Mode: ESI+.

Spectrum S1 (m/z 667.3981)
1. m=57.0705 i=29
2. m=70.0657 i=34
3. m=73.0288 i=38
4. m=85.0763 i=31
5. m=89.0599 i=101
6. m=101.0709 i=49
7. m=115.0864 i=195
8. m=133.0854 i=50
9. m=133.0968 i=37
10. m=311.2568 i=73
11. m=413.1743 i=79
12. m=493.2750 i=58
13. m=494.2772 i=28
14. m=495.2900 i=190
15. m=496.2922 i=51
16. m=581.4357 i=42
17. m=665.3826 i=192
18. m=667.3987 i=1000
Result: Small ions: 133.0968 C5H13N2O2+, 115.0864 C5H11N2O+, 101.0709 C4H9N2O+, 89.0599 C4H9O2+, 85.0763 C4H9N2+, 73.0288 C3H5O2+, 70.0657 C4H8N+, 57.0705 C4H9+. RT 18.7 min.

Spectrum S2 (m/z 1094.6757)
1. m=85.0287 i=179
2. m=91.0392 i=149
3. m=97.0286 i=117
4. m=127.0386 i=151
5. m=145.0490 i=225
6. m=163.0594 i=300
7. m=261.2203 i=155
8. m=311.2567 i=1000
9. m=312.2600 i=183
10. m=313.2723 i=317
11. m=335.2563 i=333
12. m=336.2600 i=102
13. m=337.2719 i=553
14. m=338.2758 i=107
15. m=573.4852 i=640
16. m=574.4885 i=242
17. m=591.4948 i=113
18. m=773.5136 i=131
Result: Small ions: 97.0286 C5H5O2+, 91.0392 C3H7O3+, 85.0287 C4H5O2+. RT 18.8 min.

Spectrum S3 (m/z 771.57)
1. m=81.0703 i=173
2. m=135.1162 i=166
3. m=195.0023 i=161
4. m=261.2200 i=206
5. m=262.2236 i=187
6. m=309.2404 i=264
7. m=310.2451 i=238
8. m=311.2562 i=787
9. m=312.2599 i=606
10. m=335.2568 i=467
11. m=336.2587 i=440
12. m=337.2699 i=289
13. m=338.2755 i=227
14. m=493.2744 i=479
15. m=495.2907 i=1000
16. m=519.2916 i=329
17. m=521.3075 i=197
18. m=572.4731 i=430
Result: Small ions: 81.0703 C6H9+. RT 18.8 min.

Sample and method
Organism or sample type: Nostoc punctiforme
Acquired on: Q Exactive
Preparation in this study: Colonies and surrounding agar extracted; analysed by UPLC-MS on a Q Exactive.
Study design: Nostoc punctiforme wild type and a pks2 knockout mutant were grown on nitrogen-replete (BG11) and nitrogen-free (BG110) agar. Colonies and surrounding agar were extracted to compare metabolite profiles between mutant and wild type.
Sample metadata: strain: ATCC 29133 (PCC 73102); extract: agar surrounding colonies; genotype: wild type
Data set: Nostoc punctiforme ATCC 29133
MassIVE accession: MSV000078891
